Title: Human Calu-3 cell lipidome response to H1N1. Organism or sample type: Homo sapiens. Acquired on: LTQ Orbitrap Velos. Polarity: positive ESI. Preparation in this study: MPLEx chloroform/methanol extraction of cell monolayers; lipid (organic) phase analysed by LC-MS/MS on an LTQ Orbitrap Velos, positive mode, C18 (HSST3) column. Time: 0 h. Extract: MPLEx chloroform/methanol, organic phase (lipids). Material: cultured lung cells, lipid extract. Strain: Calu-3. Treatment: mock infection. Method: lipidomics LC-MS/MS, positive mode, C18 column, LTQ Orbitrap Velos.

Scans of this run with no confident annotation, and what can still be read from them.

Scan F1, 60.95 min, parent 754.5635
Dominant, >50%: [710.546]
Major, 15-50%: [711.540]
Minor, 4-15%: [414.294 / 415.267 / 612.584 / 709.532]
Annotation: Formula candidates: C46H76NO7+ (67% of fragment height).

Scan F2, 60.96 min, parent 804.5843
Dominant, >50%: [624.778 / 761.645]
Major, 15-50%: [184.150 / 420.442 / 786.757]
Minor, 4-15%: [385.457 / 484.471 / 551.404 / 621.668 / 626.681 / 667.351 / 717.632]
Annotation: Ion formula probably C45H84NNaO7P+. This ion alone may not settle the call. Much of the strong signal is not assigned to this ion.

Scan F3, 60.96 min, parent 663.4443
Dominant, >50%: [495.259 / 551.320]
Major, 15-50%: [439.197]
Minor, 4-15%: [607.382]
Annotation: Formula candidates: C38H63O9+ (95% of fragment height). Losses from the precursor: C4H8 to 607.382.

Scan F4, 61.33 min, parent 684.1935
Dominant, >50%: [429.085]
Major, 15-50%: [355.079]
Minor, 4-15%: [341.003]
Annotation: Reads as siloxane background ion. This scan alone may not settle the call. Confidence 0.93.

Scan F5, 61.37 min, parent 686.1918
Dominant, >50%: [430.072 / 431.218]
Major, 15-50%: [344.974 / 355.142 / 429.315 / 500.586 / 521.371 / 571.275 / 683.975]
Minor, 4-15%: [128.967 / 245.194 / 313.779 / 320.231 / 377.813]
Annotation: Ion formula probably C29H36NO18+. This scan alone may not settle the call.

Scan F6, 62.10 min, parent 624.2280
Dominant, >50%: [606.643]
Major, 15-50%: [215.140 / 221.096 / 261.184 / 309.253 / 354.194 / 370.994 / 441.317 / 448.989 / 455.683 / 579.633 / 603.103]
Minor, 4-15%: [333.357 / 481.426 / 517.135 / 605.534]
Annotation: Reads as siloxane background ion. This scan alone may not settle the call. Confidence 0.93.

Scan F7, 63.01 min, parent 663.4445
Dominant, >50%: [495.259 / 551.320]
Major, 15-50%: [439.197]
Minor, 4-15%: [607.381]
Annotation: Formula candidates: C38H63O9+ (92% of fragment height). Losses from the precursor: C4H8 to 607.381.

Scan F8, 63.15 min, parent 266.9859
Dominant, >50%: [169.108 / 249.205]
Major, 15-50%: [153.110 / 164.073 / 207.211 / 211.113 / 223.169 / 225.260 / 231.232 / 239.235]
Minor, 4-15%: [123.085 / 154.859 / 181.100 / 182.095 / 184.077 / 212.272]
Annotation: Reads as inorganic or metal-containing ion. This scan alone may not settle the call. Confidence 0.78.
